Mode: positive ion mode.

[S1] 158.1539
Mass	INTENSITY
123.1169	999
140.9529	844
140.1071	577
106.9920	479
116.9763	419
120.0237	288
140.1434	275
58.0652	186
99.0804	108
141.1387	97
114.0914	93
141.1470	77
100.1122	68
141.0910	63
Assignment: Likely formula C9H19NO ([M+H]+, ion C9H20NO+). Some main peaks are unassigned, so the spectrum may be mixed. tR 18.0 min.

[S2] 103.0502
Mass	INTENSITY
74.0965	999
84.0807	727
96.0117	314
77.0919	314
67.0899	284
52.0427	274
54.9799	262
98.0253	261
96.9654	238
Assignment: Likely formula C3H6N2O2 ([M+H]+, ion C3H7N2O2+). Some main peaks are unassigned, so the spectrum may be mixed. tR 18.0 min.

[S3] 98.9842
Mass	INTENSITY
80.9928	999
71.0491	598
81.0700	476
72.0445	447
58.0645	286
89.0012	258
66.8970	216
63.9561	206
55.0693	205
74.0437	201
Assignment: No formula scored well. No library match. tR 18.1 min.

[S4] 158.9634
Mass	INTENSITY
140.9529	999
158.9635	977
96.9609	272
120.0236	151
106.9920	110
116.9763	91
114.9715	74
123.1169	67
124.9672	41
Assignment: Precursor loses H2O to 140.9529. No formula scored well. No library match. tR 18.2 min.

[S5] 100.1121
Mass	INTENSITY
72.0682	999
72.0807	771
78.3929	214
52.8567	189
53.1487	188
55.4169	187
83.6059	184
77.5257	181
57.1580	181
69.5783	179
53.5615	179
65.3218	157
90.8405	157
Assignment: Likely formula C6H13N ([M+H]+, ion C6H14N+). Some main peaks are unassigned, so the spectrum may be mixed. tR 18.2 min.

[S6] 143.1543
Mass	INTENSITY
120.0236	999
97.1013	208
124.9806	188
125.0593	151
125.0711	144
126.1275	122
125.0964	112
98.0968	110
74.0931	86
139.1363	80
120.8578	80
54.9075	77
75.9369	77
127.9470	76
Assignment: Likely formula C8H18N2 ([M+H]+, ion C8H19N2+). Some main peaks are unassigned, so the spectrum may be mixed. tR 18.4 min.

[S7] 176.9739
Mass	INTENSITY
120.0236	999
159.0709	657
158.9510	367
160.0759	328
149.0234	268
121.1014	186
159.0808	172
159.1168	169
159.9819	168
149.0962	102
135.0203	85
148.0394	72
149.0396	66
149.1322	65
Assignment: No formula scored well. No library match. tR 18.6 min.

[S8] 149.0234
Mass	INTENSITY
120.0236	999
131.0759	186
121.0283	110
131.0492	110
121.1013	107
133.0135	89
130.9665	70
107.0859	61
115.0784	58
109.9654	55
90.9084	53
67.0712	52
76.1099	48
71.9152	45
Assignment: No formula scored well. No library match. tR 18.6 min.

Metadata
Source given for the study: environmental samples
Mass spectrometer: LTQ Orbitrap Velos Pro
This injection: microcosm type: biotic; time: day 28; setting: East Elk stream; health: hydraulic fracturing unimpacted; material: stream water; treatment: DBNPA biocide
Project: The impacts of the biocide 2-2-dibromo-3-nitrilopropionamide on microbial community structure and degradation potential in streams impacted by hydraulic fracturing activity
Tags: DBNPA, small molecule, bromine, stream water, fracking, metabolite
